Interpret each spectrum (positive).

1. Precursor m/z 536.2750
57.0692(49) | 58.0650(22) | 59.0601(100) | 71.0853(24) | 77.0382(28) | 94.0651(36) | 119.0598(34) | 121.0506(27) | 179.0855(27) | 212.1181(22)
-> By mass alone: 94.0651 C6H8N+, 77.0382 C6H5+, 71.0853 C5H11+, 59.0601 C2H7N2+, 58.0650 C3H8N+. RT 19.9 min.

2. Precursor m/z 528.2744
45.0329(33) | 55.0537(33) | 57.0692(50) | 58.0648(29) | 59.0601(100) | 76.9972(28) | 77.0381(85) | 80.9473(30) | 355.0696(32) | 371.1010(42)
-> By mass alone: 59.0601 C2H7N2+, 58.0648 C3H8N+. RT 19.9 min.

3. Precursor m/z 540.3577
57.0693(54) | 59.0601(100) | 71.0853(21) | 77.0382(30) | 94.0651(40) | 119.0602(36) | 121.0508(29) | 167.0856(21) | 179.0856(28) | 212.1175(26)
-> By mass alone: 119.0602 C7H7N2+, 94.0651 C6H8N+, 77.0382 C6H5+, 71.0853 C5H11+, 59.0601 C2H7N2+. RT 19.9 min.

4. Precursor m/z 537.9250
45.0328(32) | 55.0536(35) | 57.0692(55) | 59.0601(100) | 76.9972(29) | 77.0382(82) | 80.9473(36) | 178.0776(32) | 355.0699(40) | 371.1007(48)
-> By mass alone: 77.0382 C6H5+, 59.0601 C2H7N2+. RT 19.9 min.

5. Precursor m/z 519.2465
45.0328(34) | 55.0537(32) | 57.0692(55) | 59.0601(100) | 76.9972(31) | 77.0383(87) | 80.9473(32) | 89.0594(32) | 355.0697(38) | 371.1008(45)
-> By mass alone: 89.0594 C4H9O2+, 77.0383 C6H5+, 59.0601 C2H7N2+. Possible markers: 89.0594 (polyethylene glycol unit). RT 19.9 min.

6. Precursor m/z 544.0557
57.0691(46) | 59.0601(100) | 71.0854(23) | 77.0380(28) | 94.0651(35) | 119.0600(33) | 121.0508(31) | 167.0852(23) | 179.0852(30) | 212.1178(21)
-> By mass alone: 94.0651 C6H8N+, 71.0854 C5H11+, 59.0601 C2H7N2+. RT 19.9 min.

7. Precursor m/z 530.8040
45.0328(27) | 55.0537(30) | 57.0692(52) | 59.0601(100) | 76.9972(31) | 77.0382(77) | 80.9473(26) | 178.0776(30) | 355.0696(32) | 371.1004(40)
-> By mass alone: 77.0382 C6H5+, 59.0601 C2H7N2+. RT 20.0 min.

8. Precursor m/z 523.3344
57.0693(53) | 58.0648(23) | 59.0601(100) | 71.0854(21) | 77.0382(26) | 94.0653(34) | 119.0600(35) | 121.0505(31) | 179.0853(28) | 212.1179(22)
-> By mass alone: 94.0653 C6H8N+, 77.0382 C6H5+, 71.0854 C5H11+, 59.0601 C2H7N2+, 58.0648 C3H8N+. RT 20.0 min.

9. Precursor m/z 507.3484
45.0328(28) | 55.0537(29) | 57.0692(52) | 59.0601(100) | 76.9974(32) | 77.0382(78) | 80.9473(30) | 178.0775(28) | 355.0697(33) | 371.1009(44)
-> By mass alone: 77.0382 C6H5+, 59.0601 C2H7N2+. RT 20.0 min.

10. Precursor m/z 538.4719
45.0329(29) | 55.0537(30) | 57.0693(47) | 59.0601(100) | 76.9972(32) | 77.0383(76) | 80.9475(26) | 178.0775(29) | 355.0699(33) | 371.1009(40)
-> By mass alone: 77.0383 C6H5+, 59.0601 C2H7N2+. RT 20.0 min.

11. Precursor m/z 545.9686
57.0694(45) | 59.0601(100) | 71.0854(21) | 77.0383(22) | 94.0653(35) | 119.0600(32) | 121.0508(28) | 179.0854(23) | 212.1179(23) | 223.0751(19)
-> By mass alone: 94.0653 C6H8N+, 77.0383 C6H5+, 71.0854 C5H11+, 59.0601 C2H7N2+, 57.0694 C4H9+. RT 20.0 min.

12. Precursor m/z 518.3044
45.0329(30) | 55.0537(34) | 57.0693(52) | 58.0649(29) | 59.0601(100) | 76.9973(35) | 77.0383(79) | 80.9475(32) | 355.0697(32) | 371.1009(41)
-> By mass alone: 77.0383 C6H5+, 59.0601 C2H7N2+, 58.0649 C3H8N+. RT 20.0 min.

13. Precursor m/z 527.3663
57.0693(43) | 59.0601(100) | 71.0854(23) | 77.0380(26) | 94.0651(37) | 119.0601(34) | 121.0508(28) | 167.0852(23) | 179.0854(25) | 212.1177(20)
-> By mass alone: 119.0601 C7H7N2+, 94.0651 C6H8N+, 71.0854 C5H11+, 59.0601 C2H7N2+. RT 20.0 min.

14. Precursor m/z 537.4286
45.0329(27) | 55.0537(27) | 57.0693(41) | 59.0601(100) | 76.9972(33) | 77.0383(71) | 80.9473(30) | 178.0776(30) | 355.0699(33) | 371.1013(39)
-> By mass alone: 77.0383 C6H5+, 59.0601 C2H7N2+. RT 20.0 min.

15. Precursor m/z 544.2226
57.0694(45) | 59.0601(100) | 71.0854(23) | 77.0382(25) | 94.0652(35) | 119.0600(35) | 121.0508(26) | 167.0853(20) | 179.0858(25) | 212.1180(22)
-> By mass alone: 119.0600 C7H7N2+, 94.0652 C6H8N+, 77.0382 C6H5+, 71.0854 C5H11+, 59.0601 C2H7N2+. RT 20.0 min.

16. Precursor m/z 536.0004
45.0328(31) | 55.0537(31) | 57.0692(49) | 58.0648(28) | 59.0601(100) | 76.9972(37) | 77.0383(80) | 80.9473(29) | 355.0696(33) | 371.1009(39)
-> By mass alone: 77.0383 C6H5+, 59.0601 C2H7N2+, 58.0648 C3H8N+. RT 20.0 min.

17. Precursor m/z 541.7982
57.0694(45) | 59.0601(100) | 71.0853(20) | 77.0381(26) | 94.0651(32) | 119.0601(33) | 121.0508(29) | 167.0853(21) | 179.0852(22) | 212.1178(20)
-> By mass alone: 119.0601 C7H7N2+, 94.0651 C6H8N+, 71.0853 C5H11+, 59.0601 C2H7N2+. RT 20.0 min.

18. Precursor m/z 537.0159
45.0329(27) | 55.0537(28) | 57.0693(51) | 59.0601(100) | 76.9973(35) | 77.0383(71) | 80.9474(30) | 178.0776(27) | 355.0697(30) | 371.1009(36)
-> By mass alone: 77.0383 C6H5+, 59.0601 C2H7N2+. RT 20.0 min.

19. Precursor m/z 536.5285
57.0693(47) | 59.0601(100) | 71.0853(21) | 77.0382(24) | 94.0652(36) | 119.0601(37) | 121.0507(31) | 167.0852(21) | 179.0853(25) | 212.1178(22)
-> By mass alone: 119.0601 C7H7N2+, 94.0652 C6H8N+, 77.0382 C6H5+, 71.0853 C5H11+, 59.0601 C2H7N2+. RT 20.0 min.

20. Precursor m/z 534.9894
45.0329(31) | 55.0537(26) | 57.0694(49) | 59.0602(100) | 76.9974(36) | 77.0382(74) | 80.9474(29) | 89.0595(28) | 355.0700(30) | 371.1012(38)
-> By mass alone: 89.0595 C4H9O2+, 77.0382 C6H5+, 59.0602 C2H7N2+. Possible markers: 89.0595 (polyethylene glycol unit). RT 20.0 min.

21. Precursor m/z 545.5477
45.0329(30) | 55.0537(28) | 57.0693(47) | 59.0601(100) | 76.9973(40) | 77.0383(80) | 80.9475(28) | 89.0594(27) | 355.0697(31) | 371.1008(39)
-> By mass alone: 89.0594 C4H9O2+, 77.0383 C6H5+, 59.0601 C2H7N2+. Possible markers: 89.0594 (polyethylene glycol unit). RT 20.1 min.

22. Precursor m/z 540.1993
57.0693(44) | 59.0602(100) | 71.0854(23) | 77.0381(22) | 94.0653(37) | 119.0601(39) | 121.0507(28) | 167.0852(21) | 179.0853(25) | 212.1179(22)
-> By mass alone: 119.0601 C7H7N2+, 94.0653 C6H8N+, 71.0854 C5H11+, 59.0602 C2H7N2+. RT 20.1 min.

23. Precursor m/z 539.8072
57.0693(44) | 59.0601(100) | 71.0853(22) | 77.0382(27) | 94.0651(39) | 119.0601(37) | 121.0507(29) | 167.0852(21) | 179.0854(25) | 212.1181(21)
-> By mass alone: 119.0601 C7H7N2+, 94.0651 C6H8N+, 77.0382 C6H5+, 71.0853 C5H11+, 59.0601 C2H7N2+. RT 20.1 min.

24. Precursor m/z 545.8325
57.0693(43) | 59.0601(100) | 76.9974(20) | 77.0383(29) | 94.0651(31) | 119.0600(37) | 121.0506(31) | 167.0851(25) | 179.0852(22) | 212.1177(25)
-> By mass alone: 94.0651 C6H8N+, 77.0383 C6H5+, 59.0601 C2H7N2+. RT 20.1 min.

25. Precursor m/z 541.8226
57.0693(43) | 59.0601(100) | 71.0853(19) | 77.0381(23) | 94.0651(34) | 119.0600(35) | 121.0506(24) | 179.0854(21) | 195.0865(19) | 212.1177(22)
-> By mass alone: 94.0651 C6H8N+, 71.0853 C5H11+, 59.0601 C2H7N2+. RT 20.1 min.

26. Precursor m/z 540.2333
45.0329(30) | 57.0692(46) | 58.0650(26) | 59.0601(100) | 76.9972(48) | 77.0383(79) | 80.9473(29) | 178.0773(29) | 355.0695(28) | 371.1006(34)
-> By mass alone: 77.0383 C6H5+, 59.0601 C2H7N2+, 58.0650 C3H8N+. RT 20.1 min.

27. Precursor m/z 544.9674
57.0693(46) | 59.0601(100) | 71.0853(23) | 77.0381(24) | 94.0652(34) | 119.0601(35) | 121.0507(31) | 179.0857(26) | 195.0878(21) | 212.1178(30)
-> By mass alone: 119.0601 C7H7N2+, 94.0652 C6H8N+, 71.0853 C5H11+, 59.0601 C2H7N2+. RT 20.1 min.

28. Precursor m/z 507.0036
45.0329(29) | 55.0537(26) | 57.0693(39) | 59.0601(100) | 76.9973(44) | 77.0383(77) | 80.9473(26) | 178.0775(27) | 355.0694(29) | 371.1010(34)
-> By mass alone: 77.0383 C6H5+, 59.0601 C2H7N2+. RT 20.1 min.

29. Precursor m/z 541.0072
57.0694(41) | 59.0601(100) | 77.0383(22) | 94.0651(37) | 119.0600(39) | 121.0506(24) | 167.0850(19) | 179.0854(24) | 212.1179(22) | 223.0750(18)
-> By mass alone: 119.0600 C7H7N2+, 94.0651 C6H8N+, 77.0383 C6H5+, 59.0601 C2H7N2+. RT 20.2 min.

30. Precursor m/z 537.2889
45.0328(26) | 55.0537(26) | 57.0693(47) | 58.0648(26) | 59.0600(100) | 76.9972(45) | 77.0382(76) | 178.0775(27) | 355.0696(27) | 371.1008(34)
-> By mass alone: 77.0382 C6H5+, 59.0600 C2H7N2+, 58.0648 C3H8N+. RT 20.2 min.

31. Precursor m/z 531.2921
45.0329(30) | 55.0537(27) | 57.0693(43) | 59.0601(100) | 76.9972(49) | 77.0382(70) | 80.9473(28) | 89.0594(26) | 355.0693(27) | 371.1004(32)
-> By mass alone: 89.0594 C4H9O2+, 77.0382 C6H5+, 59.0601 C2H7N2+. Possible markers: 89.0594 (polyethylene glycol unit). RT 20.2 min.

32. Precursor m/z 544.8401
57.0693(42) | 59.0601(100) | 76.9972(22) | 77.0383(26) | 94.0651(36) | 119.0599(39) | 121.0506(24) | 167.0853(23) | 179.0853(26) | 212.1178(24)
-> By mass alone: 94.0651 C6H8N+, 77.0383 C6H5+, 59.0601 C2H7N2+. RT 20.2 min.

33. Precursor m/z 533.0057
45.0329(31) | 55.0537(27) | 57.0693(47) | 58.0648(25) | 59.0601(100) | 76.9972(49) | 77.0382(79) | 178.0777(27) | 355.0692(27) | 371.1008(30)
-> By mass alone: 77.0382 C6H5+, 59.0601 C2H7N2+, 58.0648 C3H8N+. RT 20.2 min.

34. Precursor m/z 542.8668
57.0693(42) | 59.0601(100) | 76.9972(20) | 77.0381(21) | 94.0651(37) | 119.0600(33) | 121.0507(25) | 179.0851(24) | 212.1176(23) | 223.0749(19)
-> By mass alone: 119.0600 C7H7N2+, 94.0651 C6H8N+, 59.0601 C2H7N2+. RT 20.2 min.

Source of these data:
Study organism: Water
Method: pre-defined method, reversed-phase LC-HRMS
Material: drinking water passive sampler extract
Tags: Network
MassIVE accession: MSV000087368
